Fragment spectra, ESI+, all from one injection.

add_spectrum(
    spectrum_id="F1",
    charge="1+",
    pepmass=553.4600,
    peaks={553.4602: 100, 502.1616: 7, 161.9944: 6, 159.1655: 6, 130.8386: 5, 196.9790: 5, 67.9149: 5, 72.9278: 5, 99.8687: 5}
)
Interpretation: Ion formula C35H62NaO3+; adduct and structure open. This ion alone may not settle the call. RT = 4712 s

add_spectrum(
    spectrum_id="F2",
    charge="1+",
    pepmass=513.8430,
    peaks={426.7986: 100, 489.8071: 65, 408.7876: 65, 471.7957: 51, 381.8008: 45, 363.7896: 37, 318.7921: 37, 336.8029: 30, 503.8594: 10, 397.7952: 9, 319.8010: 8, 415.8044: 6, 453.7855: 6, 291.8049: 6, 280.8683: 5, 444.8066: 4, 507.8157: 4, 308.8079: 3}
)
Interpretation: Likely inorganic or metal-containing ion. Estimated probability 0.80. RT = 4730 s

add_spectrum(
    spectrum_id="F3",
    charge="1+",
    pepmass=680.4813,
    peaks={663.4556: (100, "C42H64O4P+"), 551.3311: (47, "C34H48O4P+"), 607.3912: 40, 495.2648: 39, 422.7086: 9, 590.0436: 8, 616.2354: 7, 271.0881: 7, 417.3942: 6, 107.0075: 6}
)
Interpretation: Likely Tris(2,4-di-tert-butylphenyl)phosphate, CC(C)(C)c1ccc(OP(=O)(Oc2ccc(C(C)(C)C)cc2C(C)(C)C)Oc2ccc(C(C)(C)C)cc2C(C)(C)C)c(C(C)(C)C)c1 (C42H63O4P, [M+NH4]+). Likely class: Organic phosphoric acids and derivatives. Estimated probability 0.71. RT = 4739 s.
Candidates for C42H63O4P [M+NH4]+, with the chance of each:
Tris(2,4-di-tert-butylphenyl)phosphate, CC(C)(C)c1ccc(OP(=O)(Oc2ccc(C(C)(C)C)cc2C(C)(C)C)Oc2ccc(C(C)(C)C)cc2C(C)(C)C)c(C(C)(C)C)c1 0.71
tris(3,5-ditert-butylphenyl) phosphate, CC(C)(C)c1cc(OP(=O)(Oc2cc(C(C)(C)C)cc(C(C)(C)C)c2)Oc2cc(C(C)(C)C)cc(C(C)(C)C)c2)cc(C(C)(C)C)c1 0.04
none of these 0.25

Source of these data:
Organism: Halapricum desulfurican
Mass spectrometer: Q Exactive
Study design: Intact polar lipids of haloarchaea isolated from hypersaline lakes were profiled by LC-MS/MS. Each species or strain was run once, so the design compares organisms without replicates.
Sample: material: archaeal cells, intact polar lipids; strain: HSR12-1
Dataset: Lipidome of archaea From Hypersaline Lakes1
